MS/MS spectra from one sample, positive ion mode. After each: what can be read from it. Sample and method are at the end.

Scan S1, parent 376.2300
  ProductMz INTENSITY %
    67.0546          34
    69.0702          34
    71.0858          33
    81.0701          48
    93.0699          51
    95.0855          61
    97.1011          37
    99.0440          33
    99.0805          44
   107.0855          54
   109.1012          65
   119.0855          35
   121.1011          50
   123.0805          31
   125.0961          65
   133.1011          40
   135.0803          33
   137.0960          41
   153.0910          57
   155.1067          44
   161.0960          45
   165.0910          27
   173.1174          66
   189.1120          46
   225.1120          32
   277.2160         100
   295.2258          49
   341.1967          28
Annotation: Tentative composition C18H34NO7+. A better scan would help confirm this. It comes off at 3.4 min.
Peak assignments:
- 67.0546 C5H7+
- 69.0702 C5H9+
- 71.0858 C5H11+
- 81.0701 C6H9+
- 93.0699 C7H9+
- 95.0855 C7H11+
- 97.1011 C7H13+
- 99.0440 C5H7O2+
- 99.0805 C6H11O+
- 107.0855 C8H11+
- 109.1012 C8H13+
- 119.0855 C9H11+
- 121.1011 C9H13+
- 123.0805 C8H11O+
- 125.0961 C8H13O+
- 133.1011 C10H13+
- 135.0803 C9H11O+
- 137.0960 C9H13O+
- 153.0910 C9H13O2+
- 155.1067 C9H15O2+
- 161.0960 C11H13O+
- 165.0910 C10H13O2+
- 173.1174 C9H17O3+
- 189.1120 C9H17O4+
- 341.1967 C18H29O6+

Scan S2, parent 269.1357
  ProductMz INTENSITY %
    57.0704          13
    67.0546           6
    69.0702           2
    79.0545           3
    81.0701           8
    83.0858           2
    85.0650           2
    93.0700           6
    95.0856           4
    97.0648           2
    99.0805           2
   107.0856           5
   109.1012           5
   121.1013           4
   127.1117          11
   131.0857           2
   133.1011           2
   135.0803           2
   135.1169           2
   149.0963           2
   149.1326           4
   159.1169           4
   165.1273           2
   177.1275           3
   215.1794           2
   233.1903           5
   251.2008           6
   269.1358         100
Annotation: Tentative composition C12H22NaO5+. It comes off at 3.5 min.
Peak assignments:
- 57.0704 C4H9+
- 67.0546 C5H7+
- 69.0702 C5H9+
- 79.0545 C6H7+
- 81.0701 C6H9+
- 83.0858 C6H11+
- 85.0650 C5H9O+
- 93.0700 C7H9+
- 95.0856 C7H11+
- 97.0648 C6H9O+
- 99.0805 C6H11O+
- 107.0856 C8H11+
- 109.1012 C8H13+
- 121.1013 C9H13+
- 127.1117 C8H15O+
- 131.0857 C10H11+
- 133.1011 C10H13+
- 135.0803 C9H11O+
- 135.1169 C10H15+
- 149.0963 C10H13O+
- 149.1326 C11H17+
- 165.1273 C11H17O+
- 177.1275 C12H17O+
- 269.1358 C12H22NaO5+ precursor

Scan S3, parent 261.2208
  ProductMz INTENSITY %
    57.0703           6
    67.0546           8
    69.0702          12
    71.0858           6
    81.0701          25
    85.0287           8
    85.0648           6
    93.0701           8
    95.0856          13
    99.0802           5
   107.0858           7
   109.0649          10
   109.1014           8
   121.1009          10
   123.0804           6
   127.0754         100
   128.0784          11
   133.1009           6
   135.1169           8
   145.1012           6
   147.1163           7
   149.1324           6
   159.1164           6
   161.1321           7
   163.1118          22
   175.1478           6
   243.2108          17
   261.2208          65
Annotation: Composition C18H29O+; not identified further. It comes off at 3.5 min.

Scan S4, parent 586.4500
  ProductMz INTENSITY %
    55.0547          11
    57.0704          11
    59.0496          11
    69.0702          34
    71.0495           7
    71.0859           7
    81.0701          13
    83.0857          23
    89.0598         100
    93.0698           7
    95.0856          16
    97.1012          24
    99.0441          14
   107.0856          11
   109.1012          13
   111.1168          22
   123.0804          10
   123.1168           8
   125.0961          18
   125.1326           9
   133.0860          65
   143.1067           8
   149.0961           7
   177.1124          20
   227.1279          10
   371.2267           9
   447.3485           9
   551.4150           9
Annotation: Tentatively CCCCCCCCCCCOCCOCCOCCOCCOCCOCCOCCOCCOCCO or a related isomer (C29H60O10, [M+NH4]+). It comes off at 3.5 min.
Candidates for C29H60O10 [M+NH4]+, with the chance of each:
- CCCCCCCCCCCC(O)COCCOCCOCCOCCOCCOCCOCCOCCO (in silico) 0.11
- CCCCCCCCCCCOCCOCCOCCOCCOCCOCCOCCOCCOCCO 0.05
- none of these 0.84
Peak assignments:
- 55.0547 C4H7+
- 57.0704 C4H9+
- 59.0496 C3H7O+
- 69.0702 C5H9+
- 71.0495 C4H7O+
- 71.0859 C5H11+
- 81.0701 C6H9+
- 83.0857 C6H11+
- 89.0598 C4H9O2+
- 93.0698 C7H9+
- 95.0856 C7H11+
- 97.1012 C7H13+
- 99.0441 C5H7O2+
- 107.0856 C8H11+
- 109.1012 C8H13+
- 111.1168 C8H15+
- 123.0804 C8H11O+
- 123.1168 C9H15+
- 125.0961 C8H13O+
- 125.1326 C9H17+
- 133.0860 C6H13O3+
- 143.1067 C8H15O2+
- 149.0961 C10H13O+
- 177.1124 C8H17O4+
- 227.1279 C12H19O4+
- 371.2267 C16H35O9+
- 551.4150 C29H59O9+

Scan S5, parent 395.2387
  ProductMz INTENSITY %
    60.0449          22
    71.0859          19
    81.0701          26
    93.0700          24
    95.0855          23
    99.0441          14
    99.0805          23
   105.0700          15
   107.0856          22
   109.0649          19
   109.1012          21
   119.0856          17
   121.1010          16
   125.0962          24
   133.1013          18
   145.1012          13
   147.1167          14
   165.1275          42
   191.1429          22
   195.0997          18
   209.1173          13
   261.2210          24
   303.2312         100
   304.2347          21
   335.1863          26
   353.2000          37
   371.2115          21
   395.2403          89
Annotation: Fragments with one fitting formula: 147.1167 C11H15+, 145.1012 C11H13+, 133.1013 C10H13+, 121.1010 C9H13+, 119.0856 C9H11+, 109.1012 C8H13+, 107.0856 C8H11+, 105.0700 C8H9+, 95.0855 C7H11+, 93.0700 C7H9+, 81.0701 C6H9+, 71.0859 C5H11+, 60.0449 C2H6NO+. It comes off at 3.5 min.

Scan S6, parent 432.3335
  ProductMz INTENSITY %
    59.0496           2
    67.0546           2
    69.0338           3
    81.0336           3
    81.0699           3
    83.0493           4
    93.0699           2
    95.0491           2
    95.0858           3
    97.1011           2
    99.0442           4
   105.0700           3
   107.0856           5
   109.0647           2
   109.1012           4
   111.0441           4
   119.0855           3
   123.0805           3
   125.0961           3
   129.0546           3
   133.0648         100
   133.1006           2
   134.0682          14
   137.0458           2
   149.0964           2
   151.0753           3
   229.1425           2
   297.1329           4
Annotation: Tentative composition C23H46NO6+. The call may need more than this one scan. It comes off at 3.5 min.
Peak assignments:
- 83.0493 C5H7O+
- 99.0442 C5H7O2+
- 107.0856 C8H11+
- 109.1012 C8H13+
- 133.0648 C9H9O+

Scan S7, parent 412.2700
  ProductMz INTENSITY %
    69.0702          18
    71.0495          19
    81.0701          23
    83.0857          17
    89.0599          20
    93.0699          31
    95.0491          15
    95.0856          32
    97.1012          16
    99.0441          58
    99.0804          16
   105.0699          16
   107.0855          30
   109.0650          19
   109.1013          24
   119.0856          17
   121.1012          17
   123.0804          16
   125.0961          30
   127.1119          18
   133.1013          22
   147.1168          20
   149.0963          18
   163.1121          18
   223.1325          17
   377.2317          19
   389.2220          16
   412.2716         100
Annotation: Neutral losses: H2O + NH3 to 377.2317. Ranked ion formulas (unconfirmed): C22H38NO6+ (score 0.66, explains 100%). Assuming C22H38NO6+: peaks explained: 377.2317 C22H33O5+, 223.1325 C13H19O3+, 163.1121 C11H15O+, 149.0963 C10H13O+, 147.1168 C11H15+, 133.1013 C10H13+, 127.1119 C8H15O+, 125.0961 C8H13O+, 123.0804 C8H11O+, 121.1012 C9H13+, 119.0856 C9H11+, 109.1013 C8H13+, 109.0650 C7H9O+, 107.0855 C8H11+, 105.0699 C8H9+, 99.0804 C6H11O+, 99.0441 C5H7O2+, 97.1012 C7H13+, 95.0856 C7H11+, 95.0491 C6H7O+, 93.0699 C7H9+, 83.0857 C6H11+, 81.0701 C6H9+, 71.0495 C4H7O+, 69.0702 C5H9+. It comes off at 3.5 min.

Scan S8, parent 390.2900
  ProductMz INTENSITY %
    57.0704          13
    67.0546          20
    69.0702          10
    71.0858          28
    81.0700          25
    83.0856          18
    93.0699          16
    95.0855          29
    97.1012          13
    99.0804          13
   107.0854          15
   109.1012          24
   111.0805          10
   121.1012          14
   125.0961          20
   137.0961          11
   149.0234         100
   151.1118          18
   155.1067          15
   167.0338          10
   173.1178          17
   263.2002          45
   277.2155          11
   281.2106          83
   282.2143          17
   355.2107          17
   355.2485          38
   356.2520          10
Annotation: Fragments with one fitting formula: 173.1178 C9H17O3+, 121.1012 C9H13+, 109.1012 C8H13+, 107.0854 C8H11+, 97.1012 C7H13+, 95.0855 C7H11+, 93.0699 C7H9+, 83.0856 C6H11+, 81.0700 C6H9+, 71.0858 C5H11+, 69.0702 C5H9+, 67.0546 C5H7+, 57.0704 C4H9+. It comes off at 3.5 min.

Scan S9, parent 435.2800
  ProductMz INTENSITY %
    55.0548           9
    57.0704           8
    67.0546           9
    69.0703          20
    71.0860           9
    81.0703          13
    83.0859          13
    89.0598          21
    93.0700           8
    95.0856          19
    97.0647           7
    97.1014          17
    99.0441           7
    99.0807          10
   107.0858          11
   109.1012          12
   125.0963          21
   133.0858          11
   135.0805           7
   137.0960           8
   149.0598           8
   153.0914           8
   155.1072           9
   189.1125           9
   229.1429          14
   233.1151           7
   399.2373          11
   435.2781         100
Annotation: Fragments with one fitting formula: 155.1072 C9H15O2+, 109.1012 C8H13+, 107.0858 C8H11+, 97.1014 C7H13+, 95.0856 C7H11+, 93.0700 C7H9+, 89.0598 C4H9O2+, 83.0859 C6H11+, 81.0703 C6H9+, 71.0860 C5H11+, 69.0703 C5H9+, 67.0546 C5H7+, 57.0704 C4H9+, 55.0548 C4H7+. Commonly read as 89.0598 (polyethylene glycol unit), though other structures fit. It comes off at 3.5 min.

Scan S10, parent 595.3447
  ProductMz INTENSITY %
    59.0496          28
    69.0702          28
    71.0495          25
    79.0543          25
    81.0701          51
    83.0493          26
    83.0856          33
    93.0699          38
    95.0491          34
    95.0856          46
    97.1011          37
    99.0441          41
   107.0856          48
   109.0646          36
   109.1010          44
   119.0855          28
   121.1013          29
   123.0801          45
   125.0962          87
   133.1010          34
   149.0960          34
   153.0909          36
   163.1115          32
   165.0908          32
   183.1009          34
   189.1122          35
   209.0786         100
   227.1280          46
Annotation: Tentative composition C32H51O10+. A better scan would help confirm this. It comes off at 3.5 min.
Peak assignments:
- 59.0496 C3H7O+
- 69.0702 C5H9+
- 71.0495 C4H7O+
- 79.0543 C6H7+
- 81.0701 C6H9+
- 83.0493 C5H7O+
- 83.0856 C6H11+
- 93.0699 C7H9+
- 95.0491 C6H7O+
- 95.0856 C7H11+
- 97.1011 C7H13+
- 99.0441 C5H7O2+
- 107.0856 C8H11+
- 109.0646 C7H9O+
- 109.1010 C8H13+
- 119.0855 C9H11+
- 121.1013 C9H13+
- 123.0801 C8H11O+
- 125.0962 C8H13O+
- 133.1010 C10H13+
- 149.0960 C10H13O+
- 153.0909 C9H13O2+
- 163.1115 C11H15O+
- 165.0908 C10H13O2+
- 183.1009 C10H15O3+
- 189.1122 C9H17O4+
- 227.1280 C12H19O4+

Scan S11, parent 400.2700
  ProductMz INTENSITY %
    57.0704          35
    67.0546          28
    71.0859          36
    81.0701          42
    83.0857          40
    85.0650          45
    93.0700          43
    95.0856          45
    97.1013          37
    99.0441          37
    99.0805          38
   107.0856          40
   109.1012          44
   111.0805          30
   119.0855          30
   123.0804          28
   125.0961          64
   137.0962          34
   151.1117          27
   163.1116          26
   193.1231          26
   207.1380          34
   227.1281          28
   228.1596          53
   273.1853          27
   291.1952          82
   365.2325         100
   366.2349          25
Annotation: Tentative composition C21H38NO6+. It comes off at 3.5 min.
Peak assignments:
- 57.0704 C4H9+
- 67.0546 C5H7+
- 71.0859 C5H11+
- 81.0701 C6H9+
- 83.0857 C6H11+
- 85.0650 C5H9O+
- 93.0700 C7H9+
- 95.0856 C7H11+
- 97.1013 C7H13+
- 99.0441 C5H7O2+
- 99.0805 C6H11O+
- 107.0856 C8H11+
- 109.1012 C8H13+
- 111.0805 C7H11O+
- 119.0855 C9H11+
- 123.0804 C8H11O+
- 125.0961 C8H13O+
- 137.0962 C9H13O+
- 151.1117 C10H15O+
- 163.1116 C11H15O+
- 193.1231 C12H17O2+
- 207.1380 C13H19O2+
- 227.1281 C12H19O4+
- 228.1596 C12H22NO3+
- 273.1853 C18H25O2+
- 291.1952 C18H27O3+
- 365.2325 C21H33O5+

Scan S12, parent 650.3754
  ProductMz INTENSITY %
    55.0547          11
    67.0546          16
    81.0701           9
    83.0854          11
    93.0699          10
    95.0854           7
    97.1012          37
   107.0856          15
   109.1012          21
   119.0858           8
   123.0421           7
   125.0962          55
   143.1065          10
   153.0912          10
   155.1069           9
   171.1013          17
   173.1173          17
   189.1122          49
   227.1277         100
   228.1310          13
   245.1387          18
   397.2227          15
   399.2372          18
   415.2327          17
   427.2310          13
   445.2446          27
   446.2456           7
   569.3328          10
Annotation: Tentative composition C31H56NO13+. It comes off at 3.5 min.
Peak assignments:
- 55.0547 C4H7+
- 67.0546 C5H7+
- 81.0701 C6H9+
- 83.0854 C6H11+
- 93.0699 C7H9+
- 95.0854 C7H11+
- 97.1012 C7H13+
- 107.0856 C8H11+
- 109.1012 C8H13+
- 119.0858 C9H11+
- 125.0962 C8H13O+
- 143.1065 C8H15O2+
- 153.0912 C9H13O2+
- 155.1069 C9H15O2+
- 171.1013 C9H15O3+
- 173.1173 C9H17O3+
- 189.1122 C9H17O4+
- 227.1277 C12H19O4+
- 245.1387 C12H21O5+
- 397.2227 C21H33O7+
- 399.2372 C21H35O7+
- 415.2327 C21H35O8+
- 427.2310 C22H35O8+
- 445.2446 C22H37O9+
- 569.3328 C30H49O10+

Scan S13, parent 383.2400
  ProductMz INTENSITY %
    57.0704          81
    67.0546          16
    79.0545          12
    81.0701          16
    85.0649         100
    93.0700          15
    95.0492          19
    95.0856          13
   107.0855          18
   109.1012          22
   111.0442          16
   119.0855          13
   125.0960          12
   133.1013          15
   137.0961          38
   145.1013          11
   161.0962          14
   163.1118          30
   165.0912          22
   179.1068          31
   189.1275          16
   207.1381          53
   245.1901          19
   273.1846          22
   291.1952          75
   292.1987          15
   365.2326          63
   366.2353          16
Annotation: Tentative composition C21H35O6+. A better scan would help confirm this. It comes off at 3.5 min.
Peak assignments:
- 57.0704 C4H9+
- 67.0546 C5H7+
- 79.0545 C6H7+
- 81.0701 C6H9+
- 85.0649 C5H9O+
- 93.0700 C7H9+
- 95.0492 C6H7O+
- 95.0856 C7H11+
- 107.0855 C8H11+
- 109.1012 C8H13+
- 111.0442 C6H7O2+
- 119.0855 C9H11+
- 125.0960 C8H13O+
- 133.1013 C10H13+
- 137.0961 C9H13O+
- 145.1013 C11H13+
- 161.0962 C11H13O+
- 163.1118 C11H15O+
- 165.0912 C10H13O2+
- 179.1068 C11H15O2+
- 189.1275 C13H17O+
- 207.1381 C13H19O2+
- 245.1901 C17H25O+
- 273.1846 C18H25O2+
- 291.1952 C18H27O3+
- 365.2326 C21H33O5+

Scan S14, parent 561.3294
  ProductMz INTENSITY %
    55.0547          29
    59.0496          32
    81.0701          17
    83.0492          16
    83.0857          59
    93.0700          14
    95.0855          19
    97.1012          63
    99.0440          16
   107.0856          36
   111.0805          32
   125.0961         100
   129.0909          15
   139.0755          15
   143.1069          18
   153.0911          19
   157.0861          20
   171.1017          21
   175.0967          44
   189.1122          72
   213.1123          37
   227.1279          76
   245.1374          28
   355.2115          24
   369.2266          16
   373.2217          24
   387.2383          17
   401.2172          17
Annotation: Tentative composition C28H49O11+. It comes off at 3.5 min.
Peak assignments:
- 55.0547 C4H7+
- 59.0496 C3H7O+
- 81.0701 C6H9+
- 83.0492 C5H7O+
- 83.0857 C6H11+
- 93.0700 C7H9+
- 95.0855 C7H11+
- 97.1012 C7H13+
- 99.0440 C5H7O2+
- 107.0856 C8H11+
- 111.0805 C7H11O+
- 125.0961 C8H13O+
- 129.0909 C7H13O2+
- 139.0755 C8H11O2+
- 143.1069 C8H15O2+
- 153.0911 C9H13O2+
- 157.0861 C8H13O3+
- 171.1017 C9H15O3+
- 175.0967 C8H15O4+
- 189.1122 C9H17O4+
- 213.1123 C11H17O4+
- 227.1279 C12H19O4+
- 245.1374 C12H21O5+
- 355.2115 C19H31O6+
- 369.2266 C20H33O6+
- 373.2217 C19H33O7+
- 387.2383 C20H35O7+
- 401.2172 C20H33O8+

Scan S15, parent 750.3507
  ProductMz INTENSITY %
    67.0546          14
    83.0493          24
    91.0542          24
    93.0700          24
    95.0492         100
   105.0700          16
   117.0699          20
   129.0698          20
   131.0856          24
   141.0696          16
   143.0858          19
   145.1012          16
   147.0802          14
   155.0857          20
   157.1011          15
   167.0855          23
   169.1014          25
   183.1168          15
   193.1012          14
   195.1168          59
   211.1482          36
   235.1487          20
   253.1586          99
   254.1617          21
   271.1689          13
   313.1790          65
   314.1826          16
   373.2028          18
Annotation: C34H56NO17+; most likely C34H52O17 as [M+NH4]+. No structure assigned. It comes off at 3.5 min.
Peak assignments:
- 67.0546 C5H7+
- 83.0493 C5H7O+
- 91.0542 C7H7+
- 93.0700 C7H9+
- 95.0492 C6H7O+
- 105.0700 C8H9+
- 117.0699 C9H9+
- 129.0698 C10H9+
- 131.0856 C10H11+
- 141.0696 C11H9+
- 143.0858 C11H11+
- 145.1012 C11H13+
- 147.0802 C10H11O+
- 155.0857 C12H11+
- 157.1011 C12H13+
- 167.0855 C13H11+
- 169.1014 C13H13+
- 183.1168 C14H15+
- 193.1012 C15H13+
- 195.1168 C15H15+
- 211.1482 C16H19+
- 235.1487 C18H19+
- 253.1586 C18H21O+
- 271.1689 C18H23O2+
- 313.1790 C20H25O3+
- 373.2028 C22H29O5+

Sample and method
Organism or sample type: Homo sapiens
MS platform: Q Exactive
Extract: ethanol-water (9:1)
Method: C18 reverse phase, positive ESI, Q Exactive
Material: oral cavity swab
Time: day 5
MassIVE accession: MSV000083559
